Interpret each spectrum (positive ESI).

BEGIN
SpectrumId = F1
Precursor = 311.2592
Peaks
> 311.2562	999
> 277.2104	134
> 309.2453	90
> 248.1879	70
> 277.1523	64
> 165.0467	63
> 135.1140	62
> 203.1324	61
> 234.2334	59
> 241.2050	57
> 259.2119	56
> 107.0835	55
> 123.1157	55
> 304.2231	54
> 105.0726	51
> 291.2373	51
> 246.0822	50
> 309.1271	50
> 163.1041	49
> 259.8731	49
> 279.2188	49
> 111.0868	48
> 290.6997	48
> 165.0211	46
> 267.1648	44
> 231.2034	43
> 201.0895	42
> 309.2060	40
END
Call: Best ion formula, uncertain: C19H35O3+. Another ion of the same compound would help confirm this. Eluted at 453 s.

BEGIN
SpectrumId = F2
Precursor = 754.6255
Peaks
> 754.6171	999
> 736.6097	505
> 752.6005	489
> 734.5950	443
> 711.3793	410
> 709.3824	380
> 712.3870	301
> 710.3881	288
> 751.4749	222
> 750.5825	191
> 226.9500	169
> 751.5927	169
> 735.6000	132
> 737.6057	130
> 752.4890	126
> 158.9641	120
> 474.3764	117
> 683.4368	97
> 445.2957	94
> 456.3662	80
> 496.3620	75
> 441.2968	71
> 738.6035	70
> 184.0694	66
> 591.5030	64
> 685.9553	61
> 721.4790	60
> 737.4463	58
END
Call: Best ion formula, uncertain: C44H84NO8+. Another ion of the same compound would help confirm this. Eluted at 634 s.

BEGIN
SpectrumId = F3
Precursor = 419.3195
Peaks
> 149.0228	999 <C8H5O3+>
> 127.1469	151 <C9H19+>
> 167.0340	132 <C8H7O4+>
> 417.3345	115
> 150.0253	91
> 294.1803	84
> 127.1646	76
> 293.1771	73 <C17H25O4+>
> 126.8537	64
> 319.1452	57
> 417.2525	57
> 121.0991	54
> 237.2223	54 <C16H29O+>
> 350.1753	54
> 171.1364	52 <C10H19O2+>
> 275.1641	51 <C17H23O3+>
> 371.3267	51
> 386.7826	50
> 147.9390	48
> 417.2044	48
> 121.0290	47 <C7H5O2+>
> 276.1631	47
> 277.1595	46
> 378.1304	46
> 391.2025	46
END
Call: C26H43O4+; most likely C26H42O4 as [M+H]+. No structure assigned. Class: Benzene and substituted derivatives. Eluted at 643 s.

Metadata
Species: Cyanobacteria
Instrument: maXis
Preparation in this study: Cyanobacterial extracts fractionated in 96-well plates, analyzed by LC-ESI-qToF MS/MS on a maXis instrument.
This injection: method: LC-ESI-qToF MS/MS, maXis
Data set: Cyanobacteria
MassIVE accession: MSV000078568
